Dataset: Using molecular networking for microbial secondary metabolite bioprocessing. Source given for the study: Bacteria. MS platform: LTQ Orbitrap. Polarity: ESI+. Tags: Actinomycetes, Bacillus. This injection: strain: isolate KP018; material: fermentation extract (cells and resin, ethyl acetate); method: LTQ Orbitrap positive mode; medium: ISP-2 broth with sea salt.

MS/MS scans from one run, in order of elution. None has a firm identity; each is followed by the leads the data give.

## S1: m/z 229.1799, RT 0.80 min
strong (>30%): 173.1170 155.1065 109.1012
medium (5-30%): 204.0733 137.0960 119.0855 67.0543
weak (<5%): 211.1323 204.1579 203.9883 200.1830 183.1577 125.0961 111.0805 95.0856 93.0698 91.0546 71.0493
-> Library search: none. No confident formula. By mass alone: 173.1170 C9H17O3+, 155.1065 C9H15O2+, 109.1012 C8H13+, 67.0543 C5H7+.

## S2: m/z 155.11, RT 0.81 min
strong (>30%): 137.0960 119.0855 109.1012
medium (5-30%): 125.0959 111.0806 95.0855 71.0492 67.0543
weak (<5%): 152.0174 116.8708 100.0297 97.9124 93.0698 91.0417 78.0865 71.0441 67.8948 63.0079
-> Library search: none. No confident formula.

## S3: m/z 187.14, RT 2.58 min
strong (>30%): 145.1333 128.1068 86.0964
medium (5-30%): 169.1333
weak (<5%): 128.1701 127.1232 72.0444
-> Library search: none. No confident formula.

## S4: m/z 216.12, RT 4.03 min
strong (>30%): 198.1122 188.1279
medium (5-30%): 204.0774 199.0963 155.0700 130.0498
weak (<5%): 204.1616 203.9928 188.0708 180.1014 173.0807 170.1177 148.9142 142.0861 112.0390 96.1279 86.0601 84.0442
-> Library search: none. No confident formula.

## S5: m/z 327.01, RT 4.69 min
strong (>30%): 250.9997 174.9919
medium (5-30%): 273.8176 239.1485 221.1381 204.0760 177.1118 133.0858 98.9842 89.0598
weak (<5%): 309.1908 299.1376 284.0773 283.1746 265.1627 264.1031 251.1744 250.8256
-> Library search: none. No confident formula. By mass alone: 89.0598 C4H9O2+.

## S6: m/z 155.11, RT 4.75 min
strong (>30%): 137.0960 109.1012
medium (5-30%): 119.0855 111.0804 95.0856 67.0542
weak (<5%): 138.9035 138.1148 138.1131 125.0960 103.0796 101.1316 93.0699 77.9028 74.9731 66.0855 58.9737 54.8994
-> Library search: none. No confident formula.

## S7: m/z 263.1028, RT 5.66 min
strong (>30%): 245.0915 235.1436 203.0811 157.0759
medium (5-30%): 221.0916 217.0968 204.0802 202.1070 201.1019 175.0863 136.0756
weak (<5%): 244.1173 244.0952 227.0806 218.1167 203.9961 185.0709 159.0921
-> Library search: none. No confident formula. By mass alone: 157.0759 C10H9N2+, 136.0756 C8H10NO+.

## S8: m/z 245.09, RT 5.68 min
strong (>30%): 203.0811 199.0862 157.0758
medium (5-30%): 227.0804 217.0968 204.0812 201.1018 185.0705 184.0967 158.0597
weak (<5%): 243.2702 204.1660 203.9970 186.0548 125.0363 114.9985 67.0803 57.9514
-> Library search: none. No confident formula. By mass alone: 157.0758 C10H9N2+.

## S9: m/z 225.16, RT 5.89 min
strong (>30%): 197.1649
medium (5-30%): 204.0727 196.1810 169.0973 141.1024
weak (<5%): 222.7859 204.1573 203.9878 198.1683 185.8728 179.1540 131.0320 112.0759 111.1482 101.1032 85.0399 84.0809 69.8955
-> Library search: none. No confident formula. By mass alone: 169.0973 C8H13N2O2+, 141.1024 C7H13N2O+.

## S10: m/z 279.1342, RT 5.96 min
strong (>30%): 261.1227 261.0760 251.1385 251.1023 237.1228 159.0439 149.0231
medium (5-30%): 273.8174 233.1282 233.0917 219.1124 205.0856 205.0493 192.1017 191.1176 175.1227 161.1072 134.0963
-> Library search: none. No confident formula. By mass alone: 161.1072 C10H13N2+, 134.0963 C9H12N+.

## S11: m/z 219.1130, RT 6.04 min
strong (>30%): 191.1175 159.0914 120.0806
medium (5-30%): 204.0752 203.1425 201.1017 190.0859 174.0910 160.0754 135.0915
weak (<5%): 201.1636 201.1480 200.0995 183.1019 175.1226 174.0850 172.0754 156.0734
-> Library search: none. No confident formula. By mass alone: 159.0914 C10H11N2+, 135.0915 C8H11N2+, 120.0806 C8H10N+. Often a marker: 159.0914 (tryptophan immonium), 120.0806 (phenylalanine immonium); isomers are possible.

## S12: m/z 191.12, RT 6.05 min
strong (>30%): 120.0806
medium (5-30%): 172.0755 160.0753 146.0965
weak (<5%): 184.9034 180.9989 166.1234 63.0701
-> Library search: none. No confident formula.

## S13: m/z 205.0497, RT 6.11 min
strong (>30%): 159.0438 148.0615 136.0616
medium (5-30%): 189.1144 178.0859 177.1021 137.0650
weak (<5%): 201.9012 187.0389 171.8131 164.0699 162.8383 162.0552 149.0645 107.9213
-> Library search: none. No confident formula.

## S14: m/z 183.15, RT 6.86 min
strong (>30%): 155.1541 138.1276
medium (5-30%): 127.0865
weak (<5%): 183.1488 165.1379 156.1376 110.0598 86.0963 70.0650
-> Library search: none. No confident formula. By mass alone: 155.1541 C9H19N2+, 138.1276 C9H16N+, 127.0865 C6H11N2O+.

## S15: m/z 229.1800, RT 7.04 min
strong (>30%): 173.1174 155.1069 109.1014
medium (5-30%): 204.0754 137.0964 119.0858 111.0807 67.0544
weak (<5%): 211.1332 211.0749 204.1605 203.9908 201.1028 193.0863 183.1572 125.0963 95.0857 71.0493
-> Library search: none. No confident formula. By mass alone: 173.1174 C9H17O3+, 155.1069 C9H15O2+, 111.0807 C7H11O+, 109.1014 C8H13+, 67.0544 C5H7+.
